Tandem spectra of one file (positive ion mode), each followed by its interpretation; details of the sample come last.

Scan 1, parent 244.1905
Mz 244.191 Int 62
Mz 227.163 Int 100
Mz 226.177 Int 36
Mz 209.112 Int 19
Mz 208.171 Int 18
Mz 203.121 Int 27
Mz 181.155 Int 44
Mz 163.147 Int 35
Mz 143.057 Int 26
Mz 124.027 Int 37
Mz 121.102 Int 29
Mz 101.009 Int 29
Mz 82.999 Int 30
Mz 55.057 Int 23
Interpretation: Ion formula C13H26NO3+; adduct and structure open. tR 3.4 min.

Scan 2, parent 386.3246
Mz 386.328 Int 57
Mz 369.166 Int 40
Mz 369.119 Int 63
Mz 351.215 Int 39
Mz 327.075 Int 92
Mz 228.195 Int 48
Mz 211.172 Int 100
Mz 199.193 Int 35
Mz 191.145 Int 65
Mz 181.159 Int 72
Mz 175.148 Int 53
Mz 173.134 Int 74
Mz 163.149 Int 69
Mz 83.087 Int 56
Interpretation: Tentative composition C22H44NO4+. Some main peaks are unassigned, so the spectrum may be mixed. tR 3.4 min.

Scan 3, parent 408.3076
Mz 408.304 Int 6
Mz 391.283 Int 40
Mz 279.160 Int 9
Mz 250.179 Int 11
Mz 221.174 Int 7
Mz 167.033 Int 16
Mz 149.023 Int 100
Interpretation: Ion C24H42NO4+, likely [M+NH4]+ of C24H38O4; structure open. Class: Benzene and substituted derivatives. tR 3.4 min.
Candidates for C24H38O4 [M+NH4]+, with the chance of each: Bis(2-ethylhexyl) terephthalate, CCCCC(CC)COC(=O)c1ccc(C(=O)OCC(CC)CCCC)cc1: 0.30; bis(2-ethylhexyl) benzene-1,3-dicarboxylate, CCCCC(CC)COC(=O)c1cccc(C(=O)OCC(CC)CCCC)c1: 0.09; dioctyl benzene-1,4-dicarboxylate, CCCCCCCCOC(=O)c1ccc(C(=O)OCCCCCCCC)cc1: 0.06; bis(6-methylheptyl) benzene-1,3-dicarboxylate, CC(C)CCCCCOC(=O)c1cccc(C(=O)OCCCCCC(C)C)c1: 0.04; dioctyl benzene-1,3-dicarboxylate, CCCCCCCCOC(=O)c1cccc(C(=O)OCCCCCCCC)c1: 0.04; other: 0.47
Peak formulas, by exact mass: 149.023: C8H5O3+; 167.033: C8H7O4+; 221.174: C11H25O4+; 250.179: C15H24NO2+; 279.160: C16H23O4+; 391.283: C24H39O4+ (loss of NH3)

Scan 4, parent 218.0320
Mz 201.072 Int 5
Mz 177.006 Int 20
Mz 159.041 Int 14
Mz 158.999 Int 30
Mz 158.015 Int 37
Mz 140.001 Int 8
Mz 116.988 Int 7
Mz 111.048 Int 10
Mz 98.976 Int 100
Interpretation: Probably not a sample metabolite as such: calcium adduct ion, CaC6H12NO5+. tR 3.4 min.

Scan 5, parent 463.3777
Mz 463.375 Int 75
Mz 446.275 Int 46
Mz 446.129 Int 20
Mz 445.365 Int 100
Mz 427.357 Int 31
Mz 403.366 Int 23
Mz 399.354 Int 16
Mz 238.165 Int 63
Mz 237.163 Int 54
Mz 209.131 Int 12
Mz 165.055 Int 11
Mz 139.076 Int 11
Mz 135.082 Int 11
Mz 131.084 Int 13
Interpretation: Ion C29H51O4+, likely [M+H]+ of C29H50O4; structure open. tR 3.5 min.

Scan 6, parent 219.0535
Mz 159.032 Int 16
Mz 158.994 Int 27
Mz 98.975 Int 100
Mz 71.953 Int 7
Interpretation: Likely metal adduct ion. tR 3.5 min.

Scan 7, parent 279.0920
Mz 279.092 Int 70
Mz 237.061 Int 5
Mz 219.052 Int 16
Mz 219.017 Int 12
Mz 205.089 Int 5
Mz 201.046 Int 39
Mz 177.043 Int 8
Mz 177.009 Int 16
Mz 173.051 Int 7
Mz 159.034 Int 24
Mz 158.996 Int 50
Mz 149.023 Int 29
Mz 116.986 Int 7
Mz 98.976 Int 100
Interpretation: Ion formula C18H16OP+; adduct and structure open. Some main peaks are unassigned, so the spectrum may be mixed. tR 3.5 min.

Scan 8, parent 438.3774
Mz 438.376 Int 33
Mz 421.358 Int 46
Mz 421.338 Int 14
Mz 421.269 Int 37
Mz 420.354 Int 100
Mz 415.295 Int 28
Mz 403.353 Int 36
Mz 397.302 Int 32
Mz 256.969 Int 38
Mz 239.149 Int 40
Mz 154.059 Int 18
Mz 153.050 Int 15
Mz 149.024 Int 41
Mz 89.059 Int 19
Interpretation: Ion formula C23H52NO6+; adduct and structure open. This scan alone may not settle the call. Some main peaks are unassigned, so the spectrum may be mixed. tR 3.5 min.

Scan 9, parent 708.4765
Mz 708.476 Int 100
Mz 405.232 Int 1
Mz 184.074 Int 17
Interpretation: Tentative composition C36H71NO10P+. This scan alone may not settle the call. tR 3.5 min.
Peak formulas, by exact mass: 184.074: C5H15NO4P+; 708.476: C36H71NO10P+ precursor

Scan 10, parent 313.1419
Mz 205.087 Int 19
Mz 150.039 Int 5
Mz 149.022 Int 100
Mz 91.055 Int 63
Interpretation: Ion formula C19H21O4+; adduct and structure open. This scan alone may not settle the call. tR 3.5 min.

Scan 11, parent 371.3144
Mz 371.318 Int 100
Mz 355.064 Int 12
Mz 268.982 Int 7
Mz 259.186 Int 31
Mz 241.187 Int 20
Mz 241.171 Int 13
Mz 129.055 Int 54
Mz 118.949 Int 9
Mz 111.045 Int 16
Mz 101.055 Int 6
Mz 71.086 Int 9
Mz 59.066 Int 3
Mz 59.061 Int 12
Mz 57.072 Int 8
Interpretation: Ion formula C22H43O4+; adduct and structure open. tR 3.5 min.

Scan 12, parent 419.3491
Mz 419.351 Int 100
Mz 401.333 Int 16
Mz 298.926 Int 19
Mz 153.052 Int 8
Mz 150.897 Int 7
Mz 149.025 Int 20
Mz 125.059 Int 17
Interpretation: Tentative composition C27H47O3+. This scan alone may not settle the call. tR 3.5 min.

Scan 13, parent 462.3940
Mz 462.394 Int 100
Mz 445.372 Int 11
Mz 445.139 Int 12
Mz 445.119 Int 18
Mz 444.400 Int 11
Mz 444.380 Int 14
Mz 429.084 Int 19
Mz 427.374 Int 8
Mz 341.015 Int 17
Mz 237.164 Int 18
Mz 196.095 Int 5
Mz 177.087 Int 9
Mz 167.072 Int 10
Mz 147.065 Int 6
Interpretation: Tentative composition C29H52NO3+. This scan alone may not settle the call. tR 3.6 min.

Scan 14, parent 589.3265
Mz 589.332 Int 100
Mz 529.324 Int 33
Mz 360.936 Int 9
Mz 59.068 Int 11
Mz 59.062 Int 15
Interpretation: Tentative composition C35H45N2O6+. Another ion of the same compound would help confirm this. tR 3.6 min.

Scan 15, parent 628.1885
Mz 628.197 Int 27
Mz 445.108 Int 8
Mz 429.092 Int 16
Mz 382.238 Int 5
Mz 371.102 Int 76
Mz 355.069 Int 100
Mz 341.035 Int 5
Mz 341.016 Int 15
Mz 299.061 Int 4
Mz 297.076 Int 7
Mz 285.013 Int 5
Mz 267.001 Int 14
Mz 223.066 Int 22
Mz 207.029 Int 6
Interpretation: Likely siloxane background ion. tR 3.6 min.

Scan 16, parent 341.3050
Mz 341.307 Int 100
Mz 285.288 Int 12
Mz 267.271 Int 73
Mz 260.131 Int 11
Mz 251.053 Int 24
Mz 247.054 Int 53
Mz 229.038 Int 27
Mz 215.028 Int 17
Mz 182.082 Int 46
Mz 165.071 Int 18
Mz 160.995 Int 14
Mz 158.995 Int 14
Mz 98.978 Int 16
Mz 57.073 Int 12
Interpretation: Tentative composition C21H41O3+. tR 3.6 min.

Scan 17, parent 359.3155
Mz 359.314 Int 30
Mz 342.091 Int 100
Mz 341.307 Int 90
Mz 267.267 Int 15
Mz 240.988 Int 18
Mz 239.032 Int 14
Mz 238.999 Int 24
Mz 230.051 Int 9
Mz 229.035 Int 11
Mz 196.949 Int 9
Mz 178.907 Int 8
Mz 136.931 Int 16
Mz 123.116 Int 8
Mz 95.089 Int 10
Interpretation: Ion formula C21H43O4+; adduct and structure open. This scan alone may not settle the call. tR 3.6 min.

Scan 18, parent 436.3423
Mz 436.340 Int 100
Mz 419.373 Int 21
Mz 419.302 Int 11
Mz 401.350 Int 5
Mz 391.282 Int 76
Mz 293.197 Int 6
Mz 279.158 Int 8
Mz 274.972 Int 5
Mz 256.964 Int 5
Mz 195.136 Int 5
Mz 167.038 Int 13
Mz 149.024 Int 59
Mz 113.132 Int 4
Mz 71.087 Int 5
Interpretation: Tentative composition C26H46NO4+. This scan alone may not settle the call. tR 3.6 min.

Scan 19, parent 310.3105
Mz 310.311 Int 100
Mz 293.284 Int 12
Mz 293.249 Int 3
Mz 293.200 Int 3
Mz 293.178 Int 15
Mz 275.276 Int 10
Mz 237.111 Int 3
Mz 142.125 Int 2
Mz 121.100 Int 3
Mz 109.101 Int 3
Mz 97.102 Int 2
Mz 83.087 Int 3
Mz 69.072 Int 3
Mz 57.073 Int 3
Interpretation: Tentative composition C20H40NO+. tR 3.7 min.

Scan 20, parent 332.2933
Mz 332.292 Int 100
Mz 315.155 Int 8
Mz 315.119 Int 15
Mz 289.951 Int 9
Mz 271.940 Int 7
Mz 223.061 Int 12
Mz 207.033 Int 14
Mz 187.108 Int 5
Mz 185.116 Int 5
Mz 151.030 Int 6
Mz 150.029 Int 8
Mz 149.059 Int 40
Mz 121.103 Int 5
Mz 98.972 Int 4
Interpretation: Tentative composition C20H39NNaO+. Another ion of the same compound would help confirm this. tR 3.7 min.

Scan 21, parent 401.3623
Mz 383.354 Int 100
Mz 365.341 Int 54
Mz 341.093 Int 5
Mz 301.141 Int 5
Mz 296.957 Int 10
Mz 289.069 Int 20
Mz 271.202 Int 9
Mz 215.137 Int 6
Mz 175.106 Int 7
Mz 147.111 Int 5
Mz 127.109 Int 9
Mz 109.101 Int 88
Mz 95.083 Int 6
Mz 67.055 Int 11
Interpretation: Candidate ion formulas, none certain: C24H49O4+ (46% of fragment height). Top candidate: [M+H]+ of C24H48O4. Under C24H49O4+: fragments: 383.354 C24H47O3+, 365.341 C24H45O2+, 109.101 C8H13+, 67.055 C5H7+. Losses from the precursor: H2O to 383.354. tR 3.7 min.

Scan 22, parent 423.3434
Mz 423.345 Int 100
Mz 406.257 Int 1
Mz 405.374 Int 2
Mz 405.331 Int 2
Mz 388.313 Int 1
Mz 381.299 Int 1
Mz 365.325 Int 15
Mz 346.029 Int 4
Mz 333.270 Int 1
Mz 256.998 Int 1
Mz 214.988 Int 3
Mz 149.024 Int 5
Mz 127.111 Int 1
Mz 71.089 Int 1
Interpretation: Ion formula C24H48NaO4+; adduct and structure open. Another ion of the same compound would help confirm this. tR 3.7 min.

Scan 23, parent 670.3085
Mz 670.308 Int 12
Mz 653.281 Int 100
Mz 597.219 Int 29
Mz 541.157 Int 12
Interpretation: Candidate ion formulas, none certain: C32H48NO14+ (100% of fragment height); C36H43F3N3O6+ (100% of fragment height). tR 3.7 min.

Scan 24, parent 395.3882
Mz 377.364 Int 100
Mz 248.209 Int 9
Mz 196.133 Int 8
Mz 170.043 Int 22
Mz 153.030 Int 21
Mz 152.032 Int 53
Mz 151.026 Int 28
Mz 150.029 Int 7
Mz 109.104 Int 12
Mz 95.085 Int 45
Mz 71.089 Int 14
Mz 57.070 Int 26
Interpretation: Low-mass fragments fit 150.029 C6H4N3O2+, 95.085 C7H11+, 57.070 C4H9+. tR 3.8 min.

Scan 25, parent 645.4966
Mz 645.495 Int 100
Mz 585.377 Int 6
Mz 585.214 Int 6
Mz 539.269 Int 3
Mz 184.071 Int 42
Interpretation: Ion formula C35H70N2O6P+; adduct and structure open. This scan alone may not settle the call. tR 3.8 min.

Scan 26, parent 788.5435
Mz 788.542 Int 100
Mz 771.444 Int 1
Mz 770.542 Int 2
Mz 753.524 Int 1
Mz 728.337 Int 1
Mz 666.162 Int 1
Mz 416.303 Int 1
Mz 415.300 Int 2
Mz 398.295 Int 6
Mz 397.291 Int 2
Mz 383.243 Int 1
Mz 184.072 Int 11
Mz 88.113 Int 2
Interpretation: Tentative composition C42H79NO10P+. This scan alone may not settle the call. tR 3.8 min.
Peak formulas, by exact mass: 184.072: C9H12O4+•; 383.243: C21H35O6+; 397.291: C30H37+; 416.303: C22H42NO6+; 788.542: C42H79NO10P+ precursor

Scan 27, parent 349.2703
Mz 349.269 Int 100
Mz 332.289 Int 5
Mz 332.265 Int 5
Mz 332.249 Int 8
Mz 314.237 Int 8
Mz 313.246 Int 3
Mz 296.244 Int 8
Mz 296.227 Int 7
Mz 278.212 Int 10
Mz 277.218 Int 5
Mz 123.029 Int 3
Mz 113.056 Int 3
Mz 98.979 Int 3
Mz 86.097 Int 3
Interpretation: Low-mass fragments fit 86.097 C5H12N+. tR 3.8 min.

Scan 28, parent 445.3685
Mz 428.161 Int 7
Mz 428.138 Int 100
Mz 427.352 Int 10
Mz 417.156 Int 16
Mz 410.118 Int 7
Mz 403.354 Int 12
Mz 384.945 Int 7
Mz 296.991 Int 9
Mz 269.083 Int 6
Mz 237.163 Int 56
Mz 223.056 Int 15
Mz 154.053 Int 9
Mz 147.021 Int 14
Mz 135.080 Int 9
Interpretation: Tentative composition C29H49O3+. This scan alone may not settle the call. tR 3.8 min.

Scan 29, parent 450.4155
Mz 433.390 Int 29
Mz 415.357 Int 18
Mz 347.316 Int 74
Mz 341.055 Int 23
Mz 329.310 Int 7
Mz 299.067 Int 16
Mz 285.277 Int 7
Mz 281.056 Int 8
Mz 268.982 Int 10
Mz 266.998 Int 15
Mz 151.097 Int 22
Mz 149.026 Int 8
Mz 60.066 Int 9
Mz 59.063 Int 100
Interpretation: Losses from the precursor: NH3 to 433.390. tR 3.9 min.

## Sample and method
Source: Homo sapiens
Run details: time: visit 4; material: plasma; clinical group: metabolic syndrome
Data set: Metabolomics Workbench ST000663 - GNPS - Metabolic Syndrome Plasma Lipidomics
